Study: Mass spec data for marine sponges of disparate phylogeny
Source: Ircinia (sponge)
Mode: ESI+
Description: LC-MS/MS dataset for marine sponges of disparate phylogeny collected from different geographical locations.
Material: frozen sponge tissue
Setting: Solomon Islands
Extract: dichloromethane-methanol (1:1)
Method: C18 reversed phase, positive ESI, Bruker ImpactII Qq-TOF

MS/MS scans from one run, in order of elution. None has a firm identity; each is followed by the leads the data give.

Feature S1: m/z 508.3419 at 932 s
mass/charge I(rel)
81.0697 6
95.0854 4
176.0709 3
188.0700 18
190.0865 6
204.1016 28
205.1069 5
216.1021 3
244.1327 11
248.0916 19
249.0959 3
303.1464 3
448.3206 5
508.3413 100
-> C32H46NO4+; most likely C32H45NO4 as [M+H]+. No structure assigned.
Fragment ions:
- m/z 81.0697 C6H9+
- m/z 95.0854 C7H11+
- m/z 176.0709 C10H10NO2+
- m/z 188.0700 C11H10NO2+
- m/z 190.0865 C11H12NO2+
- m/z 204.1016 C12H14NO2+
- m/z 216.1021 C13H14NO2+
- m/z 244.1327 C15H18NO2+
- m/z 248.0916 C13H14NO4+
- m/z 448.3206 C30H42NO2+
- m/z 508.3413 precursor

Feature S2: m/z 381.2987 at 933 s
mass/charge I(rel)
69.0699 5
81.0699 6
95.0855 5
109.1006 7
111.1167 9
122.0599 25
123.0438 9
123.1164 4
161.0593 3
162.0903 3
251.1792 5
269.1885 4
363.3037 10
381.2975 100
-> Tentative composition C21H42NaO4+. Another ion of the same compound would help confirm this.

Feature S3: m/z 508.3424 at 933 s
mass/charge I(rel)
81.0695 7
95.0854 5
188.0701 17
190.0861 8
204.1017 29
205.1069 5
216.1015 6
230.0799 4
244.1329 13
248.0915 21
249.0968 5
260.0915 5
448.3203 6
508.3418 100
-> C32H46NO4+; most likely C32H45NO4 as [M+H]+. No structure assigned.
Fragment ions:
- m/z 81.0695 C6H9+
- m/z 95.0854 C7H11+
- m/z 188.0701 C11H10NO2+
- m/z 190.0861 C11H12NO2+
- m/z 204.1017 C12H14NO2+
- m/z 216.1015 C13H14NO2+
- m/z 230.0799 C13H12NO3+
- m/z 244.1329 C15H18NO2+
- m/z 248.0915 C13H14NO4+
- m/z 260.0915 C14H14NO4+
- m/z 448.3203 C30H42NO2+
- m/z 508.3418 precursor

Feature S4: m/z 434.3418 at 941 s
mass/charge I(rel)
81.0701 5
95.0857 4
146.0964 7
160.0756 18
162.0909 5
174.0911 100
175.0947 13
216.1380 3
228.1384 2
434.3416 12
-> Tentative composition C30H44NO+.
Fragment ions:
- m/z 81.0701 C6H9+
- m/z 146.0964 C10H12N+
- m/z 160.0756 C10H10NO+
- m/z 162.0909 C10H12NO+
- m/z 174.0911 C11H12NO+
- m/z 434.3416 precursor

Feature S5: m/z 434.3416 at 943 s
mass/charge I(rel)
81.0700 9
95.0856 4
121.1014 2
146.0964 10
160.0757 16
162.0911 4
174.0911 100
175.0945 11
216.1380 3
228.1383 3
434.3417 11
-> Tentative composition C30H44NO+.
Fragment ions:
- m/z 81.0700 C6H9+
- m/z 95.0856 C7H11+
- m/z 146.0964 C10H12N+
- m/z 160.0757 C10H10NO+
- m/z 162.0911 C10H12NO+
- m/z 174.0911 C11H12NO+
- m/z 434.3417 precursor

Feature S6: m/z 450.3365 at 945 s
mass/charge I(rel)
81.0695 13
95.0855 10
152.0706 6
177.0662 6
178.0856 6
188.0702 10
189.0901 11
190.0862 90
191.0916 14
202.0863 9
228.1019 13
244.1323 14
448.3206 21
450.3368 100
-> C30H44NO2+; most likely C30H43NO2 as [M+H]+. No structure assigned.
Fragment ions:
- m/z 81.0695 C6H9+
- m/z 95.0855 C7H11+
- m/z 152.0706 C8H10NO2+
- m/z 178.0856 C10H12NO2+
- m/z 188.0702 C11H10NO2+
- m/z 189.0901 C12H13O2+
- m/z 190.0862 C11H12NO2+
- m/z 202.0863 C12H12NO2+
- m/z 228.1019 C14H14NO2+
- m/z 244.1323 C15H18NO2+
- m/z 450.3368 precursor

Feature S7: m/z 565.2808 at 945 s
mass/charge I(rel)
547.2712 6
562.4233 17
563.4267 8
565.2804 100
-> Tentative composition C34H37N4O4+. This scan alone may not settle the call.

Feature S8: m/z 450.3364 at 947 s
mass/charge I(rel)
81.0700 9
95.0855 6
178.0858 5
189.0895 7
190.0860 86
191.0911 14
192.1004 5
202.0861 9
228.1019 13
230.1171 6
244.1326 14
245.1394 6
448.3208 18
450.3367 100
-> C30H44NO2+; most likely C30H43NO2 as [M+H]+. No structure assigned.
Fragment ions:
- m/z 81.0700 C6H9+
- m/z 95.0855 C7H11+
- m/z 178.0858 C10H12NO2+
- m/z 189.0895 C12H13O2+
- m/z 190.0860 C11H12NO2+
- m/z 192.1004 C11H14NO2+
- m/z 202.0861 C12H12NO2+
- m/z 228.1019 C14H14NO2+
- m/z 230.1171 C14H16NO2+
- m/z 244.1326 C15H18NO2+
- m/z 450.3367 precursor

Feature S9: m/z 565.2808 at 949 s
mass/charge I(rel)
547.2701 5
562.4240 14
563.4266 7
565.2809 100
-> Tentative composition C34H37N4O4+. This scan alone may not settle the call.

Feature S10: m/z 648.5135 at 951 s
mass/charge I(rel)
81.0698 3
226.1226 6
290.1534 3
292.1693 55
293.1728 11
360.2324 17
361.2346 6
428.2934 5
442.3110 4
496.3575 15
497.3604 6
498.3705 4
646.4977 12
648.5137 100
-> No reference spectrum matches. No formula scored well. Low-mass fragments fit 81.0698 C6H9+.

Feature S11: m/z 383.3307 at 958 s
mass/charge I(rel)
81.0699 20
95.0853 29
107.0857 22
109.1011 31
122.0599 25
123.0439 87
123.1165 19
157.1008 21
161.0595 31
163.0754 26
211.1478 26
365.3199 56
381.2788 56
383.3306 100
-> Tentative composition C27H43O+.
Fragment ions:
- m/z 81.0699 C6H9+
- m/z 95.0853 C7H11+
- m/z 107.0857 C8H11+
- m/z 109.1011 C8H13+
- m/z 123.1165 C9H15+
- m/z 157.1008 C12H13+
- m/z 211.1478 C16H19+
- m/z 365.3199 C27H41+
- m/z 383.3306 precursor

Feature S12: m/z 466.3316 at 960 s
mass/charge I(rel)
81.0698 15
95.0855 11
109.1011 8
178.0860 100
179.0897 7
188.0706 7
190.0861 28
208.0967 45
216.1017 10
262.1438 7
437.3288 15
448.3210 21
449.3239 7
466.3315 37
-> Tentative composition C30H44NO3+.
Fragment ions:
- m/z 81.0698 C6H9+
- m/z 95.0855 C7H11+
- m/z 109.1011 C8H13+
- m/z 178.0860 C10H12NO2+
- m/z 188.0706 C11H10NO2+
- m/z 190.0861 C11H12NO2+
- m/z 208.0967 C11H14NO3+
- m/z 216.1017 C13H14NO2+
- m/z 262.1438 C15H20NO3+
- m/z 448.3210 C30H42NO2+
- m/z 466.3315 precursor

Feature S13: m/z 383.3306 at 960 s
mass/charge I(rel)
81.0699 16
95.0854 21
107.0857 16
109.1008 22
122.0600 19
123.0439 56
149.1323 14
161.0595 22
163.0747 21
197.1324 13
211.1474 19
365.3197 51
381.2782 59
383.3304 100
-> Tentative composition C27H43O+.
Fragment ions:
- m/z 81.0699 C6H9+
- m/z 95.0854 C7H11+
- m/z 107.0857 C8H11+
- m/z 109.1008 C8H13+
- m/z 149.1323 C11H17+
- m/z 197.1324 C15H17+
- m/z 211.1474 C16H19+
- m/z 365.3197 C27H41+
- m/z 383.3304 precursor

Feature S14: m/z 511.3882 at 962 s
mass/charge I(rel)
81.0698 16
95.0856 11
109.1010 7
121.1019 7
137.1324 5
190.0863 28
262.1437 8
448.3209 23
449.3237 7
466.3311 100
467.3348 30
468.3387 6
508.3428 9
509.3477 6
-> Tentative composition C32H51N2O3+.
Fragment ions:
- m/z 81.0698 C6H9+
- m/z 95.0856 C7H11+
- m/z 109.1010 C8H13+
- m/z 121.1019 C9H13+
- m/z 137.1324 C10H17+
- m/z 190.0863 C11H12NO2+
- m/z 262.1437 C15H20NO3+
- m/z 448.3209 C30H42NO2+
- m/z 466.3311 C30H44NO3+

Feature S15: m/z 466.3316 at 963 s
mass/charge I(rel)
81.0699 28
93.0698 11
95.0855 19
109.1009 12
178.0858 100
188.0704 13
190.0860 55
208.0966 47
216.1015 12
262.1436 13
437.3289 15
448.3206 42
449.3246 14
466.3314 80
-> Tentative composition C30H44NO3+.
Fragment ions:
- m/z 81.0699 C6H9+
- m/z 93.0698 C7H9+
- m/z 95.0855 C7H11+
- m/z 109.1009 C8H13+
- m/z 178.0858 C10H12NO2+
- m/z 188.0704 C11H10NO2+
- m/z 190.0860 C11H12NO2+
- m/z 208.0966 C11H14NO3+
- m/z 216.1015 C13H14NO2+
- m/z 262.1436 C15H20NO3+
- m/z 448.3206 C30H42NO2+
- m/z 466.3314 precursor

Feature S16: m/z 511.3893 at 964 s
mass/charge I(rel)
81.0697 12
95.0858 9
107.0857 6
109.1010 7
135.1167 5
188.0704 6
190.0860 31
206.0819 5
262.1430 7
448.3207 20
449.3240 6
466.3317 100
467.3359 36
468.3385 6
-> Tentative composition C32H51N2O3+.
Fragment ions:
- m/z 81.0697 C6H9+
- m/z 95.0858 C7H11+
- m/z 107.0857 C8H11+
- m/z 109.1010 C8H13+
- m/z 135.1167 C10H15+
- m/z 188.0704 C11H10NO2+
- m/z 190.0860 C11H12NO2+
- m/z 206.0819 C11H12NO3+
- m/z 262.1430 C15H20NO3+
- m/z 448.3207 C30H42NO2+
- m/z 466.3317 C30H44NO3+

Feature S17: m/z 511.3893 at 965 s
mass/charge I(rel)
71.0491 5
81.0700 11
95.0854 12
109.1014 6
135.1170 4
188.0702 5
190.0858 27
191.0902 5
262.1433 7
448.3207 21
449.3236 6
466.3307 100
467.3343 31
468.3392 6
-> Tentative composition C32H51N2O3+.
Fragment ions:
- m/z 71.0491 C4H7O+
- m/z 81.0700 C6H9+
- m/z 95.0854 C7H11+
- m/z 109.1014 C8H13+
- m/z 135.1170 C10H15+
- m/z 188.0702 C11H10NO2+
- m/z 190.0858 C11H12NO2+
- m/z 262.1433 C15H20NO3+
- m/z 448.3207 C30H42NO2+
- m/z 466.3307 C30H44NO3+

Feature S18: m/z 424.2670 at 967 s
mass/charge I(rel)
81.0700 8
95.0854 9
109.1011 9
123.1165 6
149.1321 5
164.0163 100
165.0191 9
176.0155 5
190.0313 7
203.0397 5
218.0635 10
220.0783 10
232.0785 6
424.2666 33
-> C27H38NOS+; most likely C27H37NOS as [M+H]+. No structure assigned. Class: Prenol lipids.
Fragment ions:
- m/z 81.0700 C6H9+
- m/z 95.0854 C7H11+
- m/z 109.1011 C8H13+
- m/z 123.1165 C9H15+
- m/z 149.1321 C11H17+
- m/z 164.0163 C8H6NOS+
- m/z 176.0155 C9H6NOS+
- m/z 190.0313 C10H8NOS+
- m/z 218.0635 C12H12NOS+
- m/z 220.0783 C12H14NOS+
- m/z 232.0785 C13H14NOS+
- m/z 424.2666 precursor

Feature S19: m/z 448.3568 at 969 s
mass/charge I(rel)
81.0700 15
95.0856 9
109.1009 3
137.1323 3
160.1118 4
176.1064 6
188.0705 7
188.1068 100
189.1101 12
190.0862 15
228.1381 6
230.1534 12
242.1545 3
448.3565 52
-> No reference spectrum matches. No formula scored well. Low-mass fragments fit 95.0856 C7H11+, 81.0700 C6H9+.

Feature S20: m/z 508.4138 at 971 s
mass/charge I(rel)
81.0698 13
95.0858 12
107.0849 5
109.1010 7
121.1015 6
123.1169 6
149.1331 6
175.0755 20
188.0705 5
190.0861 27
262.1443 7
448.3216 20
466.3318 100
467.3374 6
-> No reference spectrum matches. No formula scored well. Low-mass fragments fit 149.1331 C11H17+, 123.1169 C9H15+, 121.1015 C9H13+, 109.1010 C8H13+, 95.0858 C7H11+, 81.0698 C6H9+.

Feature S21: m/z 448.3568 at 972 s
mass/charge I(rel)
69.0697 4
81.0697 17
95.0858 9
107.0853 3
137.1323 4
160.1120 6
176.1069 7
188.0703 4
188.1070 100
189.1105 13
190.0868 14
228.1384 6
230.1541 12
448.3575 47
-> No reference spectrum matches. No formula scored well. Low-mass fragments fit 160.1120 C11H14N+, 95.0858 C7H11+, 81.0697 C6H9+.

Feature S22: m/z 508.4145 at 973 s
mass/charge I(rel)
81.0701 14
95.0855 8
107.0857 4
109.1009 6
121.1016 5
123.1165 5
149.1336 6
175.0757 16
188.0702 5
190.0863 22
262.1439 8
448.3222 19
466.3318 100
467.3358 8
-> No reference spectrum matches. No formula scored well. Low-mass fragments fit 149.1336 C11H17+, 123.1165 C9H15+, 109.1009 C8H13+, 95.0855 C7H11+, 81.0701 C6H9+.

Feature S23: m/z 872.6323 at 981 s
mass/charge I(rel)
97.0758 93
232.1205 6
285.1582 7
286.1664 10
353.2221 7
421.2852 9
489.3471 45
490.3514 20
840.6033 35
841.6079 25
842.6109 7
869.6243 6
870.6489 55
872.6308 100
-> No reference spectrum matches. No formula scored well. Neutral losses: CH4O to 840.6033. Low-mass fragments fit 97.0758 C5H9N2+.

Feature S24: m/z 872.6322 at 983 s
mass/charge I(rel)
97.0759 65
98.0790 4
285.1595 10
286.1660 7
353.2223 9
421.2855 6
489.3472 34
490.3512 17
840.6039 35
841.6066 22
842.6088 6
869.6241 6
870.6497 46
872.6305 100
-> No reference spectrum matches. No formula scored well. Neutral losses: CH4O to 840.6039. Low-mass fragments fit 97.0759 C5H9N2+.

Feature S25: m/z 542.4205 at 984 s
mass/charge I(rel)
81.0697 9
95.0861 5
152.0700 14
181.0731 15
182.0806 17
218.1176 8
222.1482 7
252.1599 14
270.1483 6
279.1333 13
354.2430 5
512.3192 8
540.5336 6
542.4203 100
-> Tentative composition C34H56NO4+.
Fragment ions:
- m/z 81.0697 C6H9+
- m/z 95.0861 C7H11+
- m/z 152.0700 C8H10NO2+
- m/z 182.0806 C9H12NO3+
- m/z 218.1176 C13H16NO2+
- m/z 222.1482 C13H20NO2+
- m/z 252.1599 C14H22NO3+
- m/z 270.1483 C17H20NO2+
- m/z 354.2430 C23H32NO2+
- m/z 542.4203 precursor

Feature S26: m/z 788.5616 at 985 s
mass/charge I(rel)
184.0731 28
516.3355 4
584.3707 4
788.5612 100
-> Tentative composition C44H80NNaO7P+. Another ion of the same compound would help confirm this.

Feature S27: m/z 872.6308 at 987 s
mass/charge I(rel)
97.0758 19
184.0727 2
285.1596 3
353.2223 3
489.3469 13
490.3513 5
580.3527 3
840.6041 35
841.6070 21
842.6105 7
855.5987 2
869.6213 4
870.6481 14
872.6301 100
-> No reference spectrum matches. No formula scored well. Neutral losses: CH4O to 840.6041. Low-mass fragments fit 97.0758 C5H9N2+.

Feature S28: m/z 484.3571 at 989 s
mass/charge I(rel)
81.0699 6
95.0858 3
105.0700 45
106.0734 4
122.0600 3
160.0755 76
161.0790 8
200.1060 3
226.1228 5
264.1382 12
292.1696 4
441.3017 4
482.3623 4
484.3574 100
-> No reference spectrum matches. No formula scored well. Low-mass fragments fit 105.0700 C8H9+, 81.0699 C6H9+.

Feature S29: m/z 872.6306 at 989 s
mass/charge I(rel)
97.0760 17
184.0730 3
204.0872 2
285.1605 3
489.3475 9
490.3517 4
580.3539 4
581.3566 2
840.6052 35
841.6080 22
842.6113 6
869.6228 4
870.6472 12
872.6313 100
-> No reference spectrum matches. No formula scored well. Neutral losses: CH4O to 840.6052. Low-mass fragments fit 97.0760 C5H9N2+.
